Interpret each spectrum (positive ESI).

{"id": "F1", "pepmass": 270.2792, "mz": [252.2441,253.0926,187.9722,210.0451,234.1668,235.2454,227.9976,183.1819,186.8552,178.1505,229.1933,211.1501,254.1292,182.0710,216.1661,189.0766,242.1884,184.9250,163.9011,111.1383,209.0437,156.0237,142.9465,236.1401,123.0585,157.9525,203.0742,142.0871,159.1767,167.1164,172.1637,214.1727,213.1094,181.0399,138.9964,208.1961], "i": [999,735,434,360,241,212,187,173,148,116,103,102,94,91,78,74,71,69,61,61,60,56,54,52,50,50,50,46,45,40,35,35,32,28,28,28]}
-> Ion formula probably C17H36NO+. RT 87.0 min.

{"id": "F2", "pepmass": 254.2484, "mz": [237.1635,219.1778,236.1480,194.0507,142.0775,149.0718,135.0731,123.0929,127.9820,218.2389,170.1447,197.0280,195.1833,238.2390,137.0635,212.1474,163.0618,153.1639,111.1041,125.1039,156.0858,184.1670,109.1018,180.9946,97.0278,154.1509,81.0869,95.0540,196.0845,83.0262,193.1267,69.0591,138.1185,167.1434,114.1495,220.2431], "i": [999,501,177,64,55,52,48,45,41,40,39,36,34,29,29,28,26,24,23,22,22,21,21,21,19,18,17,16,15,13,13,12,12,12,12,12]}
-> Ion formula C16H32NO+; adduct and structure open. This scan alone may not settle the call. Much of the strong signal is not assigned to this ion. RT 90.0 min.

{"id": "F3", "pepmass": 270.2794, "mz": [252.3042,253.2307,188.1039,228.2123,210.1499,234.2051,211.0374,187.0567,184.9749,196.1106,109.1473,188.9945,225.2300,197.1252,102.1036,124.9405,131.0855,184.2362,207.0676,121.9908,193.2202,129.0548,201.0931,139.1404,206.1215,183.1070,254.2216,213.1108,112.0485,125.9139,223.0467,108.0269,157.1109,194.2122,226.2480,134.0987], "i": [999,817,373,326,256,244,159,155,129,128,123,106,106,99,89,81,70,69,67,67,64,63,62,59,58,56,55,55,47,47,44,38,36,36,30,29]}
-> Ion formula probably C17H36NO+. Much of the strong signal is not assigned to this ion. RT 88.3 min.

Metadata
Species: Homo sapiens
MS platform: LTQ Orbitrap Velos
Sample metadata: material: Calu-3 2B4 cells; treatment: MERS-CoV delta16 mutant infection; method: lipidomics, positive mode; time: 24 hours
Dataset: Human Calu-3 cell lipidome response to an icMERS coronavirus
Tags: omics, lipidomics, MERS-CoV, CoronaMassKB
